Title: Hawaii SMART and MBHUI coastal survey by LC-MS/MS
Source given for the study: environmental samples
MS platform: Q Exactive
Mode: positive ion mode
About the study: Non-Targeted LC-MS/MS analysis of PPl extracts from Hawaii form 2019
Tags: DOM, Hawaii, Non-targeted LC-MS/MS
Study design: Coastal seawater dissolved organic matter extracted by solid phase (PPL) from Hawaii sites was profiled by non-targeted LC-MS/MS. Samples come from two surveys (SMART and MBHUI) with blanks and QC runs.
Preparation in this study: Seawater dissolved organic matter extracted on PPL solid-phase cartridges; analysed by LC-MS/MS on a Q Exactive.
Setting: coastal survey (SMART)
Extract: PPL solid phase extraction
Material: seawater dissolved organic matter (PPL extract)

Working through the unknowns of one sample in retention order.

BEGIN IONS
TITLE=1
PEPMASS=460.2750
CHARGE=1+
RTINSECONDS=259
99.0446 999 C5H7O2+
89.0603 155 C4H9O2+
117.0549 154 C5H9O3+
103.0395 106 C4H7O3+
133.0862 85 C6H13O3+
161.0811 57 C7H13O4+
87.0446 32
425.2333 23
205.1069 22
407.1315 21
END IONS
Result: C19H42NO11+; most likely C19H38O11 as [M+NH4]+. No structure assigned. Confidence 0.89.
Possible structures for C19H38O11 [M+NH4]+ (probability): O=C(O)CCOCCOCCOCCOCCOCCOCCOCCOCCO 0.30 | O=C(CCOCCOCCOCCOCCOCCOCCOCCO)OCCO (in silico) 0.08 | other 0.62

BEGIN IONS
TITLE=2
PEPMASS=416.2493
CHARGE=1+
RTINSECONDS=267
117.0550 999 C5H9O3+
89.0603 447 C4H9O2+
103.0759 387 C5H11O2+
103.0395 362 C4H7O3+
133.0862 362 C6H13O3+
161.0812 114 C7H13O4+
147.1016 103 C7H15O3+
381.1128 97
87.0447 84 C4H7O2+
317.1389 80
399.2190 79
335.1126 79
177.1125 74 C8H17O4+
381.1602 74
END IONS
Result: [M+NH4]+ of C17H34O10; a weak lead is COC(=O)COCCOCCOCCOCCOCCOCCOCCO or something close to it. Confidence 0.51.
Possible structures for C17H34O10 [M+NH4]+ (probability): COC(=O)COCCOCCOCCOCCOCCOCCOCCO 0.34 | other 0.66

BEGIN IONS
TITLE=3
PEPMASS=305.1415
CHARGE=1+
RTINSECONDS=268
113.0601 999 C6H9O2+
305.1434 694 C14H25O5S+ precursor
135.0476 329 C5H11O2S+
287.1378 64
161.0628 39
158.0603 35
287.0981 31
89.0604 29
75.0272 22
259.1354 22
145.1016 21
END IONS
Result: Ion formula probably C14H25O5S+. Confidence 0.76.

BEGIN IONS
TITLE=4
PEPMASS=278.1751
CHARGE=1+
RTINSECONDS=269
278.1760 999 C16H24NO3+ precursor
196.1335 226 C11H18NO2+ loss of C5H6O
232.1692 167 C15H22NO+ loss of CH2O2
246.1125 129
260.1656 67 C16H22NO2+ loss of H2O
260.0906 64
194.0811 54 C10H12NO3+ loss of C6H12
260.1270 53
232.0964 44
84.0815 40 C5H10N+
133.1014 38 C10H13+
124.1124 29 C8H14N+
242.1540 27 C16H20NO+ loss of 2 H2O
84.0451 22 C4H6NO+
END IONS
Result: C16H24NO3+; most likely C16H23NO3 as [M+H]+. No structure assigned. Confidence 0.82.

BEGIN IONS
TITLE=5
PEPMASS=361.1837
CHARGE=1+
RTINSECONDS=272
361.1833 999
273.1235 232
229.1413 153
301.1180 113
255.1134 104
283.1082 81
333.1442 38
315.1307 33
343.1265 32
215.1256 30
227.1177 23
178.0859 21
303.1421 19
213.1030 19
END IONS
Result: Ion formula probably C15H30NaO8+. Another ion of the same compound would help confirm this.

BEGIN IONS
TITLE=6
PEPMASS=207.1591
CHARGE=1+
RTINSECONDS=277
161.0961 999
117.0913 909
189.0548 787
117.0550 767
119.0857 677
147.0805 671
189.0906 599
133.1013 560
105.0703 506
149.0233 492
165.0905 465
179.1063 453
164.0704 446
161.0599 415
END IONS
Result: The ion is C10H23O4+. A better scan would help confirm this.

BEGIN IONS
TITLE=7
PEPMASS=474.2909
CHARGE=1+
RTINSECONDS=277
89.0603 999 C4H9O2+
133.0860 571 C6H13O3+
113.0601 319 C6H9O2+
103.0394 282 C4H7O3+
87.0448 245 C4H7O2+
177.1125 201 C8H17O4+
439.2522 153
393.1547 69
375.1435 67
439.1590 63
131.0706 60 C6H11O3+
393.1146 50
109.0650 48 C7H9O+
117.0549 47 C5H9O3+
END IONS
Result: C20H44NO11+; most likely C20H40O11 as [M+NH4]+. No structure assigned. Confidence 0.88.

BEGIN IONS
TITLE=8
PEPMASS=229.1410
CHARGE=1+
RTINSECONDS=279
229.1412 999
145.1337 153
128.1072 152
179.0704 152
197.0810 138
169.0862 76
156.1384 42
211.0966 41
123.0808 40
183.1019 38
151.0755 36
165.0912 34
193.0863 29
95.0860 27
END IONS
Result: The ion is C10H22NaO4+. Another ion of the same compound would help confirm this.

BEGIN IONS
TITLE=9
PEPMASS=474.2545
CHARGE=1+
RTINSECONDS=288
117.0549 999 C5H9O3+
103.0394 482 C4H7O3+
161.0809 112 C7H13O4+
89.0603 105 C4H9O2+
127.0756 89 C7H11O2+
133.0861 80 C6H13O3+
103.0758 62 C5H11O2+
87.0446 59 C4H7O2+
147.0652 55 C6H11O4+
113.0601 39
157.0860 30
131.0702 27
END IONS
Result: [M+NH4]+ of C19H36O12, probably COC(=O)COCCOCCOCCOCCOCCOCCOCCOCC(=O)O. Class: Carboxylic acids and derivatives. Confidence 0.72.
Possible structures for C19H36O12 [M+NH4]+ (probability): COC(=O)COCCOCCOCCOCCOCCOCCOCCOCC(=O)O 0.72 | other 0.28

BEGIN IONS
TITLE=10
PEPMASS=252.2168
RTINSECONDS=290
117.0913 999 C6H13O2+
118.0946 852
131.1068 839 C7H15O2+
207.1591 600 C10H23O4+ loss of C2H7N
106.0656 199
234.1125 175
206.1170 168
176.1360 161
105.0703 108 C8H9+
122.0963 100
234.1520 90
175.1327 77 C9H19O3+ loss of C3H11NO
234.0753 74
115.0758 70 C6H11O2+
END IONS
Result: C12H30NO4+; most likely C12H26O4 as [M+NH4]+. No structure assigned. A better scan would help confirm this. Confidence 0.83.

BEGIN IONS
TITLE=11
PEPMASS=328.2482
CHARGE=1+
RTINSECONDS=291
310.2377 999 C18H32NO3+ loss of H2O
328.2486 810 C18H34NO4+ precursor
292.2271 255 C18H30NO2+ loss of 2 H2O
112.1105 103
293.1379 80
293.1016 49
275.1271 46
311.1488 42
138.1277 41 C9H16N+
264.1958 35
311.1122 33
265.1076 31
247.1328 30
141.1146 29
END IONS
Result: C18H34NO4+; most likely C18H33NO4 as [M+H]+. No structure assigned. Confidence 0.83.

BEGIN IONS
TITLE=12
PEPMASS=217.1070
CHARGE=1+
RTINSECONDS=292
155.0703 999 C8H11O3+ loss of C2H6O2
173.0809 807 C8H13O4+ loss of C2H4O
111.0444 588 C6H7O2+
217.1070 588 C10H17O5+ precursor
129.0548 225 C6H9O3+ loss of C4H8O2
83.0498 187 C5H7O+
101.0602 153 C5H9O2+
199.0966 88 C10H15O4+ loss of H2O
89.0603 86 C4H9O2+
198.9501 77
127.0755 56 C7H11O2+ loss of C3H6O3
85.0654 35
89.0239 25
113.0601 24
END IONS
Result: Tentatively Lactone G (AA-DEG), O=C1CCCCC(=O)OCCOCCO1 (C10H16O5, [M+H]+). Confidence 0.62.
Possible structures for C10H16O5 [M+H]+ (probability): Lactone G (AA-DEG), O=C1CCCCC(=O)OCCOCCO1 0.62 | other 0.38

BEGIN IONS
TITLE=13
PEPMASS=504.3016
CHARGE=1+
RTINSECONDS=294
117.0550 999 C5H9O3+
89.0603 614 C4H9O2+
133.0861 444 C6H13O3+
103.0395 312 C4H7O3+
103.0759 250 C5H11O2+
177.1123 124 C8H17O4+
87.0447 122 C4H7O2+
161.0808 91 C7H13O4+
147.1016 90 C7H15O3+
131.0706 46 C6H11O3+
487.2769 28
99.0808 28
504.3037 27 C21H46NO12+ precursor
109.0653 25
END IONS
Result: [M+NH4]+ of C21H42O12, probably COC(=O)COCCOCCOCCOCCOCCOCCOCCOCCOCCO. Class: Carboxylic acids and derivatives. Confidence 0.75.
Possible structures for C21H42O12 [M+NH4]+ (probability): COC(=O)COCCOCCOCCOCCOCCOCCOCCOCCOCCO 0.75 | other 0.25

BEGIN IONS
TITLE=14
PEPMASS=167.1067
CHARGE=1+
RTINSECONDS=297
107.0860 999 C8H11+ loss of C2H4O2
149.0450 628
149.0962 527 C10H13O+ loss of H2O
121.1015 393 C9H13+ loss of CH2O2
167.1064 389 C10H15O2+ precursor
109.0652 340 C7H9O+ loss of C3H6O
84.9603 305
151.0242 246
93.0704 212 C7H9+ loss of C3H6O2
79.0549 160 C6H7+ loss of C4H8O2
121.0651 119 C8H9O+ loss of C2H6O
105.0703 111 C8H9+ loss of C2H6O2
81.0705 101 C6H9+ loss of C4H6O2
102.9708 86
END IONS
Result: C10H15O2+; most likely C10H14O2 as [M+H]+. No structure assigned. Confidence 0.76.

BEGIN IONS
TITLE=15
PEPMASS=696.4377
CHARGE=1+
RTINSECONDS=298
89.0603 999 C4H9O2+
133.0861 579 C6H13O3+
87.0447 176 C4H7O2+
177.1123 130 C8H17O4+
131.0704 55 C6H11O3+
679.4108 27
175.0965 27
END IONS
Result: [M+NH4]+ of C30H62O16, probably HO-PEG15-OH, OCCOCCOCCOCCOCCOCCOCCOCCOCCOCCOCCOCCOCCOCCOCCO. Confidence 0.89.
Possible structures for C30H62O16 [M+NH4]+ (probability): HO-PEG15-OH, OCCOCCOCCOCCOCCOCCOCCOCCOCCOCCOCCOCCOCCOCCOCCO 0.89 | other 0.11

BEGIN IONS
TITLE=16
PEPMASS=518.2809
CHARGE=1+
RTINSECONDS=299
117.0550 999 C5H9O3+
103.0395 539 C4H7O3+
89.0604 120 C4H9O2+
161.0809 109 C7H13O4+
133.0861 90 C6H13O3+
127.0756 79 C7H11O2+
87.0447 66 C4H7O2+
147.0653 61 C6H11O4+
103.0757 58 C5H11O2+
131.0703 39
113.0599 38
157.0862 24
147.1013 20
END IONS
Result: Tentatively COC(=O)COCCOCCOCCOCCOCCOCCOCCOCCOCC(=O)O (C21H40O13, [M+NH4]+). Class: Carboxylic acids and derivatives. Confidence 0.67.
Possible structures for C21H40O13 [M+NH4]+ (probability): COC(=O)COCCOCCOCCOCCOCCOCCOCCOCCOCC(=O)O 0.67 | other 0.33

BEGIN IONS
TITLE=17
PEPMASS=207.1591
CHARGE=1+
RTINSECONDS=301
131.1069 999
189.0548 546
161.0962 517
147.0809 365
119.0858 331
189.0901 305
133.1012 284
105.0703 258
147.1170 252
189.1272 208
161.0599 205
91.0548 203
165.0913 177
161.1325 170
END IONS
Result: C10H23O4+; most likely C10H22O4 as [M+H]+. No structure assigned.

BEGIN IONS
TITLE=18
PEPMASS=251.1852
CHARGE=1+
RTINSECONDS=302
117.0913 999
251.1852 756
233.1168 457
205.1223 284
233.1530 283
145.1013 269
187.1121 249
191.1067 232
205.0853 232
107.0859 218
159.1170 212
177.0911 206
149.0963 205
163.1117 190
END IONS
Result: C12H27O5+; most likely C12H26O5 as [M+H]+. No structure assigned.

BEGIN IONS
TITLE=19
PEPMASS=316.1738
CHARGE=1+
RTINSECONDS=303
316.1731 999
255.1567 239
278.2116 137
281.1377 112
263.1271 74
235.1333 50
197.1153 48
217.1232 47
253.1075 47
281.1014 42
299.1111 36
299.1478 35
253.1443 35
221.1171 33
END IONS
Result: Losses from the precursor: NH3 to 299.1478, H2O + NH3 to 281.1377. No formula scored well. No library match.

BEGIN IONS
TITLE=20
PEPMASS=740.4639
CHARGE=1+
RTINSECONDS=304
89.0603 999 C4H9O2+
133.0861 626 C6H13O3+
87.0447 198 C4H7O2+
177.1124 128 C8H17O4+
131.0705 67 C6H11O3+
175.0967 25
117.0912 22
107.0707 21
END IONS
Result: [M+NH4]+ of C32H66O17, probably HO-PEG16-OH, OCCOCCOCCOCCOCCOCCOCCOCCOCCOCCOCCOCCOCCOCCOCCOCCO. Class: Organooxygen compounds. Confidence 0.84.
Possible structures for C32H66O17 [M+NH4]+ (probability): HO-PEG16-OH, OCCOCCOCCOCCOCCOCCOCCOCCOCCOCCOCCOCCOCCOCCOCCOCCO 0.84 | other 0.16

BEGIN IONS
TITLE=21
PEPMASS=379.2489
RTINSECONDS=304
89.0603 999
133.0861 628
177.1124 197
80.0551 137
231.0776 111
87.0446 109 C4H7O2+
102.0681 104
361.1690 88
124.0810 84
315.1592 73
343.1555 63
297.1491 60
315.1233 60
185.0715 56
END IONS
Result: Ion formula probably C22H35O5+. Confidence 0.76.

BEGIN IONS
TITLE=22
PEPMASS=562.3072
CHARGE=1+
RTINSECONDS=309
117.0550 999 C5H9O3+
103.0395 606 C4H7O3+
89.0603 147 C4H9O2+
161.0811 111 C7H13O4+
133.0861 109 C6H13O3+
87.0447 83 C4H7O2+
103.0758 69 C5H11O2+
127.0755 62 C7H11O2+
147.0652 46 C6H11O4+
131.0706 30
113.0602 28
147.1011 24
177.1127 23
562.3032 22 C23H48NO14+ precursor
END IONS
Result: Tentatively COC(=O)COCCOCCOCCOCCOCCOCCOCCOCCOCCOCC(=O)O (C23H44O14, [M+NH4]+). Confidence 0.63.
Possible structures for C23H44O14 [M+NH4]+ (probability): COC(=O)COCCOCCOCCOCCOCCOCCOCCOCCOCCOCC(=O)O 0.63 | other 0.37

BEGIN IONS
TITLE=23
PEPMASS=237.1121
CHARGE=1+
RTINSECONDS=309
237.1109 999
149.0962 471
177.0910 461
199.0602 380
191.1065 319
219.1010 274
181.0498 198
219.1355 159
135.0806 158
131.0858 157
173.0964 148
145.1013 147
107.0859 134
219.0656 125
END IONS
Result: Losses from the precursor: H2O to 219.1010, CH2O2 to 191.1065, C4H8 to 181.0498, C2H4O2 to 177.0910. Low-mass fragments fit 149.0962 C10H13O+, 145.1013 C11H13+, 135.0806 C9H11O+, 131.0858 C10H11+, 107.0859 C8H11+. No formula scored well. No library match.

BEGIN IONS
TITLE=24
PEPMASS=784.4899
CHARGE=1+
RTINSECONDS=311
89.0603 999 C4H9O2+
133.0861 565 C6H13O3+
87.0447 228 C4H7O2+
177.1120 102 C8H17O4+
131.0703 53 C6H11O3+
175.0966 33
113.0600 32
117.0916 30
221.1385 21
END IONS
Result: [M+NH4]+ of C34H70O18, probably HO-PEG17-OH, OCCOCCOCCOCCOCCOCCOCCOCCOCCOCCOCCOCCOCCOCCOCCOCCOCCO. Class: Organooxygen compounds. Confidence 0.87.
Possible structures for C34H70O18 [M+NH4]+ (probability): HO-PEG17-OH, OCCOCCOCCOCCOCCOCCOCCOCCOCCOCCOCCOCCOCCOCCOCCOCCOCCO 0.87 | other 0.13

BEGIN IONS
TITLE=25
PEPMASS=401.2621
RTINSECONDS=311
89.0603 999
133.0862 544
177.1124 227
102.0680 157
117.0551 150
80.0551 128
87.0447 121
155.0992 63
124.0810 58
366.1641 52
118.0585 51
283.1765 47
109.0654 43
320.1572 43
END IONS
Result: Low-mass fragments fit 133.0862 C6H13O3+, 117.0551 C5H9O3+, 89.0603 C4H9O2+, 87.0447 C4H7O2+. Commonly read as 133.0862 (polyethylene glycol unit), 89.0603 (polyethylene glycol unit), though other structures fit. No formula scored well. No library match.

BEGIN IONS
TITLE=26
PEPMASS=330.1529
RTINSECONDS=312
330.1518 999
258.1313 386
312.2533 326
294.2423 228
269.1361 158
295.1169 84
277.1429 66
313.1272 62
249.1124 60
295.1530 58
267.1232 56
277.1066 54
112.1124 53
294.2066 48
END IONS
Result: Losses from the precursor: NH3 to 313.1272, H2O + NH3 to 295.1169. Low-mass fragments fit 112.1124 C7H14N+. No formula scored well. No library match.

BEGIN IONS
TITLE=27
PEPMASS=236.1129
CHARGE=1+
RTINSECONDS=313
159.0653 999 C7H11O4+ loss of C2H7NO2
101.0602 215 C5H9O2+
102.0636 162
218.1164 41
218.0802 40
204.1017 30
190.0845 30
117.0548 27
218.1515 25
176.1073 22
END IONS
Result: [M+NH4]+ of C9H14O6, probably triacetin, CC(=O)OCC(COC(C)=O)OC(C)=O. A better scan would help confirm this. Confidence 0.76.
Possible structures for C9H14O6 [M+NH4]+ (probability): triacetin, CC(=O)OCC(COC(C)=O)OC(C)=O 0.76 | 1,1-diacetyloxypropan-2-yl acetate, CC(=O)OC(C)C(OC(C)=O)OC(C)=O 0.04 | other 0.20

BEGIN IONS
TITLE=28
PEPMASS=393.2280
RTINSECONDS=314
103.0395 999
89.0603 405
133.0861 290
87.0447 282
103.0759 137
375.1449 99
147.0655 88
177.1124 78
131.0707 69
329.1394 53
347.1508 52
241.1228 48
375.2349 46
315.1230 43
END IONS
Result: Low-mass fragments fit 147.0655 C6H11O4+, 133.0861 C6H13O3+, 131.0707 C6H11O3+, 103.0759 C5H11O2+, 103.0395 C4H7O3+, 89.0603 C4H9O2+, 87.0447 C4H7O2+. Commonly read as 133.0861 (polyethylene glycol unit), 89.0603 (polyethylene glycol unit), though other structures fit. Formula candidates: C22H33O6+ (69% of fragment height). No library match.

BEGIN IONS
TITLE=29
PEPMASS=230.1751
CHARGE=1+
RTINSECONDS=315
174.1127 999 C8H16NO3+ loss of C4H8
130.1229 364 C7H16NO+
230.1752 321 C12H24NO3+ precursor
112.1125 300 C7H14N+
195.1018 36
213.1119 32
167.1071 32
148.0395 27
84.0813 24
95.0860 22
177.0910 20
END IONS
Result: [M+H]+ of C12H23NO3, probably Icaridin, CCC(C)OC(=O)N1CCCCC1CCO. Class: Piperidines. Confidence 0.81.
Possible structures for C12H23NO3 [M+H]+ (probability): Icaridin, CCC(C)OC(=O)N1CCCCC1CCO 0.81 | other 0.19
